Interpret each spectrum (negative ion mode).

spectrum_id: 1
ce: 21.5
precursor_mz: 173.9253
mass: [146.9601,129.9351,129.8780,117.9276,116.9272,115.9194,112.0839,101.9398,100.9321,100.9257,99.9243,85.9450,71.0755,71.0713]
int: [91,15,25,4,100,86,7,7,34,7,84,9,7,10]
Reads as inorganic or metal-containing ion. (p = 0.80). Retention 289 s.

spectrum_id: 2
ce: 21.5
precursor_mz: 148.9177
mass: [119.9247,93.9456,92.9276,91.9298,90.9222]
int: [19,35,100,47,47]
Reads as inorganic or metal-containing ion. (p = 0.80). Retention 289 s.

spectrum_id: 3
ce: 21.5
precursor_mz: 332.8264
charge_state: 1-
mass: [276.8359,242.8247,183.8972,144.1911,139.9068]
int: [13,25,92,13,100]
Reads as inorganic or metal-containing ion. (p = 0.80). Retention 289 s.

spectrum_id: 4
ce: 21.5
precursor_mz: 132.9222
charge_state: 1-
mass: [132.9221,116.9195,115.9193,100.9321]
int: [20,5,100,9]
Reads as inorganic or metal-containing ion. A better scan would help confirm this. (p = 0.78). Retention 290 s.

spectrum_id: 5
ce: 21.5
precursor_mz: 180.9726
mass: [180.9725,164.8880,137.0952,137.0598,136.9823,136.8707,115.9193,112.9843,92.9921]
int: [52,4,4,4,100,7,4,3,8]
Reads as inorganic or metal-containing ion. (p = 0.80). Retention 291 s.

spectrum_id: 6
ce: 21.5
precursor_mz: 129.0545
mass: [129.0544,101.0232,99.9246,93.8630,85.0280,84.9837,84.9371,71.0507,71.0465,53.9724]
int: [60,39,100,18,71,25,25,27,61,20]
Losses from the precursor: C2H4 to 101.0232. Formula: undetermined. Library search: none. The spectrum may be mixed. Retention 291 s.

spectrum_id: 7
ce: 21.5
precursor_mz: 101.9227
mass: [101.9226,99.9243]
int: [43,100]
Reads as inorganic or metal-containing ion. A better scan would help confirm this. (p = 0.78) The spectrum may be mixed. Retention 291 s.

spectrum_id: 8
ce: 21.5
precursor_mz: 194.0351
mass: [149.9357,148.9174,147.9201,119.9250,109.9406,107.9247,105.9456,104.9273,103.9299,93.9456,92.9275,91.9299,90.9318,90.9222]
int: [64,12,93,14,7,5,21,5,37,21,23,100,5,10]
Reads as inorganic or metal-containing ion. (p = 0.80) The spectrum may be mixed. Retention 291 s.

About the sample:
Organism or sample type: Solanum lycopersicum
Mass spectrometer: Thermo Q Exactive Plus Orbitrap
Study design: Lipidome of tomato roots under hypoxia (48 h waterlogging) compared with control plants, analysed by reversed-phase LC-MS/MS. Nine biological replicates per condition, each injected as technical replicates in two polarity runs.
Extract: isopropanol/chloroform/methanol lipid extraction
Method: C30 reversed phase, negative mode
Material: roots
Strain: Moneymaker
Treatment: control (no waterlogging)
Dataset: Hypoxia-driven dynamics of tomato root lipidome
